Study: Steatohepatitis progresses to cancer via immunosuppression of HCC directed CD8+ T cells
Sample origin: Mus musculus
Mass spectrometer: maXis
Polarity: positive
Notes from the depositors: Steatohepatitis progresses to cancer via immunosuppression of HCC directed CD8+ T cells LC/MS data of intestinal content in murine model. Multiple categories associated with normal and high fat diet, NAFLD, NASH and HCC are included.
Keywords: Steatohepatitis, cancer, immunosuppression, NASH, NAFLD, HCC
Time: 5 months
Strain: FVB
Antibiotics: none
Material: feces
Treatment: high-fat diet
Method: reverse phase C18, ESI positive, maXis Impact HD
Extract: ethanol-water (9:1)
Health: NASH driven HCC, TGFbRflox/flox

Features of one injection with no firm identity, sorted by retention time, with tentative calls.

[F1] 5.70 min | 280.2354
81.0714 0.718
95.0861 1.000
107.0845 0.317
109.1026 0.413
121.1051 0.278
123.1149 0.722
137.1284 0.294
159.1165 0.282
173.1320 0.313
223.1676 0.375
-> Unassigned.

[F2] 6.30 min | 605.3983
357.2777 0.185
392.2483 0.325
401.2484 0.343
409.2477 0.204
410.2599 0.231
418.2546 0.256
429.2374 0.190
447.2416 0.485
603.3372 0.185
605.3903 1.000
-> Not annotated.

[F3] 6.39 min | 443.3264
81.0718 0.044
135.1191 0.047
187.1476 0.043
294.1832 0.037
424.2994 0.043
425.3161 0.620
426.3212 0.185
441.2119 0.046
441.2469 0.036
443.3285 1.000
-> C27H43N2O3+; most likely C27H42N2O3 as [M+H]+. No structure assigned.
Peak assignments: 443.3285 C27H43N2O3+ precursor | 425.3161 C27H41N2O2+ (H2O lost) | 187.1476 C14H19+

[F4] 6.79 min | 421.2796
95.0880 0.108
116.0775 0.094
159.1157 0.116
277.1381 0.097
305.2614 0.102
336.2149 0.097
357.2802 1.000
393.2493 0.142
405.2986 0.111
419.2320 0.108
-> Losses from the precursor: C2H4 to 393.2493.

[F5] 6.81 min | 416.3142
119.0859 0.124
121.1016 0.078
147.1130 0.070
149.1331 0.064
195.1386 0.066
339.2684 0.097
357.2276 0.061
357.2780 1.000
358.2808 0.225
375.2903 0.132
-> Best ion formula, uncertain: C26H42NO3+. Another ion of the same compound would help confirm this.
Peak assignments: 375.2903 C24H39O3+ (C2H3N lost) | 357.2780 C24H37O2+ (C2H5NO lost) | 339.2684 C24H35O+ (C2H7NO2 lost) | 195.1386 C12H19O2+ | 149.1331 C11H17+ | 121.1016 C9H13+ | 119.0859 C9H11+

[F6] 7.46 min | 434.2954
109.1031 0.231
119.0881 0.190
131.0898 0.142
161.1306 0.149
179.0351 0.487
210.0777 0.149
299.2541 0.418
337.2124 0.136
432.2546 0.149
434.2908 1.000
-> Not annotated.

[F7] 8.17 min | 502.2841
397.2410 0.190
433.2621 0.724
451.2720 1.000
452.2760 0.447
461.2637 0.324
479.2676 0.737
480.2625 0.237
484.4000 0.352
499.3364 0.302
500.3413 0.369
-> No confident match or formula.

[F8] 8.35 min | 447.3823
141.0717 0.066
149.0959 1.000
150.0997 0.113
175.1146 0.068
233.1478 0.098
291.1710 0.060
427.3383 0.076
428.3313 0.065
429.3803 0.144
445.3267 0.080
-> Best ion formula, uncertain: C29H51O3+.
Chance of each structure for C29H50O3 [M+H]+: 0.25 Tocopherylquinone, CC1=C(C)C(=O)C(CCC(C)(O)CCCC(C)CCCC(C)CCCC(C)C)=C(C)C1=O | 0.04 CCCCCCCCCCCCCCCCC(C)(O)CCC1=C(C)C(=O)C(C)=C(C)C1=O | 0.71 not listed
Peak assignments: 149.0959 C10H13O+
